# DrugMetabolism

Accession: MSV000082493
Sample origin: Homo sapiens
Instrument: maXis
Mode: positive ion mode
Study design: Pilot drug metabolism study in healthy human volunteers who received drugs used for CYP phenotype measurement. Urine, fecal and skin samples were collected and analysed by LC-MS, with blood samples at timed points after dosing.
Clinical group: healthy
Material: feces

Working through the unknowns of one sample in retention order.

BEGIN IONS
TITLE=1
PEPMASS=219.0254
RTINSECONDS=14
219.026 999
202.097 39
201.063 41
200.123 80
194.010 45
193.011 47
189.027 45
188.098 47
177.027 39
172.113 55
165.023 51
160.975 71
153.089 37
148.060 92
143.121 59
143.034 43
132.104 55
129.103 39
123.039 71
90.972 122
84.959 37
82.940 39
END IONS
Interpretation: Reads as inorganic or metal-containing ion. This scan alone may not settle the call. Estimated probability 0.75.

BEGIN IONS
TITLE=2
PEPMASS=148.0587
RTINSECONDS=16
148.059 999 precursor
131.051 44
130.048 627 C3H9NNaO3+ (H2O lost)
102.052 341
88.035 35
85.043 21
84.041 386 C2H7NNaO+ (CH2O2 + H2O lost)
END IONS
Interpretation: Ion formula probably C3H11NNaO4+. Another ion of the same compound would help confirm this. Estimated probability 0.90.

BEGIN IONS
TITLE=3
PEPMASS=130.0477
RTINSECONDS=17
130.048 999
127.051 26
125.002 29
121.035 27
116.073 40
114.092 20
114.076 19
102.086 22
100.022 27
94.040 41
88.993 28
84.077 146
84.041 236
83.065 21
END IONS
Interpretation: The ion is C3H9NNaO3+. This scan alone may not settle the call.

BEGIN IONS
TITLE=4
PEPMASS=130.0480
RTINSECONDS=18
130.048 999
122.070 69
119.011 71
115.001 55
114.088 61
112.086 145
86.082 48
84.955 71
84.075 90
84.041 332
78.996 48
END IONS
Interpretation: Ion formula probably C3H9NNaO3+. This scan alone may not settle the call.

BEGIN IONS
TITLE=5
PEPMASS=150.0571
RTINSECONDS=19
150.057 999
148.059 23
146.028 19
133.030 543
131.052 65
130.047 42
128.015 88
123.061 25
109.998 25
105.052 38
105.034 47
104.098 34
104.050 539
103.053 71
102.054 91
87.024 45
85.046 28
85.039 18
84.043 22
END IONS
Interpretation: Neutral losses: NH3 to 133.030, CH4S to 102.054. By mass alone: 104.050 C7H6N+, 102.054 C4H8NO2+. No confident formula. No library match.

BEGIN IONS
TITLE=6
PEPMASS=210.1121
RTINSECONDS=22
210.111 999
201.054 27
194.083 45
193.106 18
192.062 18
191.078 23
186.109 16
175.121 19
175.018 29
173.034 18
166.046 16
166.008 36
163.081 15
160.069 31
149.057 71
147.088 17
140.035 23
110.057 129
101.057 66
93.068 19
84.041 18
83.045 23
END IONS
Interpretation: Ion formula probably C11H16NO3+.

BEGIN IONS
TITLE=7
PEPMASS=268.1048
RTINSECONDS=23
268.103 296 precursor
220.156 22
140.034 40 C6H6NO3+
137.044 299
136.060 999 C4H10NO4+
END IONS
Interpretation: [M+H]+ of C10H13N5O4, probably Adenosine, Nc1ncnc2c1ncn2C1OC(CO)C(O)C1O. This scan alone may not settle the call. Estimated probability 0.76.
Ranked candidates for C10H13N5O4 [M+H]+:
- 0.76 Adenosine, Nc1ncnc2c1ncn2C1OC(CO)C(O)C1O
- 0.24 not listed

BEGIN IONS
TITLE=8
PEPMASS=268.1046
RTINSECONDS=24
268.106 368 precursor
251.098 20
152.051 27
137.044 397 C5H5N4O+
136.060 999
132.100 22
END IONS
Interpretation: [M+H]+ of C10H13N5O4, probably Adenosine, Nc1ncnc2c1ncn2C1OC(CO)C(O)C1O. Class: Purine nucleosides. Estimated probability 0.81.
Ranked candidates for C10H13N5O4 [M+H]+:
- 0.81 Adenosine, Nc1ncnc2c1ncn2C1OC(CO)C(O)C1O
- 0.19 not listed

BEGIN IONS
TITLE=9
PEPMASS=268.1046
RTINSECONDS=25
268.106 470
253.040 21
225.069 21
223.146 21
152.058 36
137.044 611 C5H5N4O+
136.060 999
129.053 25
END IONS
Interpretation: [M+H]+ of C10H13N5O4, probably Adenosine, Nc1ncnc2c1ncn2C1OC(CO)C(O)C1O. Class: Purine nucleosides. Estimated probability 0.80.
Ranked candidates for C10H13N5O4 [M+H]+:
- 0.80 Adenosine, Nc1ncnc2c1ncn2C1OC(CO)C(O)C1O
- 0.20 not listed

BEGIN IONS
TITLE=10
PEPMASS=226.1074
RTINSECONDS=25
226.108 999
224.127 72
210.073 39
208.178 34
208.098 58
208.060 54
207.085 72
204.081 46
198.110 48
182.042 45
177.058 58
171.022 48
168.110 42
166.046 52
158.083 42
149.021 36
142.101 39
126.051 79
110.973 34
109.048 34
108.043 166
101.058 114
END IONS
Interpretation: Likely formula C11H15NO4 ([M+H]+, ion C11H16NO4+).

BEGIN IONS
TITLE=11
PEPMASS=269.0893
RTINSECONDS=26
244.119 23
234.146 21
233.104 25
225.081 37
209.098 21
182.051 23
165.058 23
154.049 20
152.073 21
138.045 41
137.043 999 C4H9O5+
136.059 995 C4H10NO4+
133.047 35
END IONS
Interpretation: [M+H]+ of C10H12N4O5, probably Inosine, O=c1nc[nH]c2c1ncn2C1OC(CO)C(O)C1O. Estimated probability 0.87.
Ranked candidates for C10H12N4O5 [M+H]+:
- 0.87 Inosine, O=c1nc[nH]c2c1ncn2C1OC(CO)C(O)C1O
- 0.13 not listed

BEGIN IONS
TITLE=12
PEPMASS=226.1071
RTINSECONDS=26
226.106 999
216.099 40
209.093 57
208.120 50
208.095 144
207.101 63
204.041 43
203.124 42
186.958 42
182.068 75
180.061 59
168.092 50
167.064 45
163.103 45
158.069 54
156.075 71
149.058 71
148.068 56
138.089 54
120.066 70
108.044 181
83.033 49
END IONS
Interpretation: Likely formula C11H15NO4 ([M+H]+, ion C11H16NO4+).

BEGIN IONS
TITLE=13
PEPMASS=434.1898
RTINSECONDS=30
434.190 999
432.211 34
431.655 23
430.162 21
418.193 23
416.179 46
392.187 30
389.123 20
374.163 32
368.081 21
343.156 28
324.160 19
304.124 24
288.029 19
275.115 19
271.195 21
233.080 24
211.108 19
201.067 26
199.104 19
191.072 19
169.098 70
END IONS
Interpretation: Neutral losses: H2O to 416.179. No confident formula. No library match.

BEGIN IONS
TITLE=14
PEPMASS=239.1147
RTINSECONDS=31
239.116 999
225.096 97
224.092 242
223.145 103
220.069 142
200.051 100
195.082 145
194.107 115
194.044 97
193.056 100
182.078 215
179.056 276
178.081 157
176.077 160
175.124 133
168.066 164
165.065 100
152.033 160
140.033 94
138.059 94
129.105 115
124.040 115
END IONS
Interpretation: By mass alone: 168.066 C8H10NO3+, 124.040 C6H6NO2+. No confident formula. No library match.

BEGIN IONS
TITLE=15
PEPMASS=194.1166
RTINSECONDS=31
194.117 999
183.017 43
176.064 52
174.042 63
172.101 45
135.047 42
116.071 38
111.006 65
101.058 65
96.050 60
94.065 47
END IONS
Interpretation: Likely formula C11H15NO2 ([M+H]+, ion C11H16NO2+).

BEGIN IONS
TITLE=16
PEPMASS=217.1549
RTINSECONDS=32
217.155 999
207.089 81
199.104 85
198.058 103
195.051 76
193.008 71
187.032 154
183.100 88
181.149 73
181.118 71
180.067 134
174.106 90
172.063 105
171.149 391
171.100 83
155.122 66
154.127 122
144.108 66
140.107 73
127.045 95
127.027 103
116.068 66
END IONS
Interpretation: Neutral losses: CH2O2 to 171.149. By mass alone: 171.149 C9H19N2O+. No confident formula. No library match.

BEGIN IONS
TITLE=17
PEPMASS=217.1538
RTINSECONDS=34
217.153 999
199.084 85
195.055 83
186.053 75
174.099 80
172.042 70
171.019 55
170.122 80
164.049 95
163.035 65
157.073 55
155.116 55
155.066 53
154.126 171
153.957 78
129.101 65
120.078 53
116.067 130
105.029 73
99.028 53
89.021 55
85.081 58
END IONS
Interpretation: Ion formula probably C10H21N2O3+. The call may need more than this one scan.

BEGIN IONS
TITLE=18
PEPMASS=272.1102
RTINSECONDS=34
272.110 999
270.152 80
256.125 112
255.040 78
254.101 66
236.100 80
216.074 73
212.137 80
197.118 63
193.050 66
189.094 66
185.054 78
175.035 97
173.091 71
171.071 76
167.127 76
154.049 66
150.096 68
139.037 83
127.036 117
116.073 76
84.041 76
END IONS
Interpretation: The ion is C10H19NNaO6+. Another ion of the same compound would help confirm this.

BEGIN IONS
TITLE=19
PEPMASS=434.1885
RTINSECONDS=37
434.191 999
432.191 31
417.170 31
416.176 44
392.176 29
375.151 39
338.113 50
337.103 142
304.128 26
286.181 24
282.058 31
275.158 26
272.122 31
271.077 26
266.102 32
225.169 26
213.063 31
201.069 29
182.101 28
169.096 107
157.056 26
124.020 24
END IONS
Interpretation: Neutral losses: H2O to 416.176, C2H2O to 392.176. No confident formula. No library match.

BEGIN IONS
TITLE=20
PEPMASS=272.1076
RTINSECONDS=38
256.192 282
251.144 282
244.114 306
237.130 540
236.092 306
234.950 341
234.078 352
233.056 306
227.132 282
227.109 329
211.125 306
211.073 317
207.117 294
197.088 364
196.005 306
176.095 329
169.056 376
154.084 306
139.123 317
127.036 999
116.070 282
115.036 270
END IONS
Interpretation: By mass alone: 139.123 C8H15N2+, 116.070 C5H10NO2+. No confident formula. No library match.

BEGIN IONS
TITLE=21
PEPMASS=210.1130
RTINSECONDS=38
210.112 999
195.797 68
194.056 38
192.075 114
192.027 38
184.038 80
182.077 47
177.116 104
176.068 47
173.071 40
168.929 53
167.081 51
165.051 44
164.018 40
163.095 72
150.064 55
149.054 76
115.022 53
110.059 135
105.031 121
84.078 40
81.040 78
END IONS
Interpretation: Ion formula probably C11H16NO3+. This scan alone may not settle the call.

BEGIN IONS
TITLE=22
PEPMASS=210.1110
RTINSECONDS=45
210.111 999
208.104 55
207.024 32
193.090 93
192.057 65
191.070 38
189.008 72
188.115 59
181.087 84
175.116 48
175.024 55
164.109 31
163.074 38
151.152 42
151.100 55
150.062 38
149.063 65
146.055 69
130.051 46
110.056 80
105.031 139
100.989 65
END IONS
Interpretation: Ion formula probably C11H16NO3+. This scan alone may not settle the call.
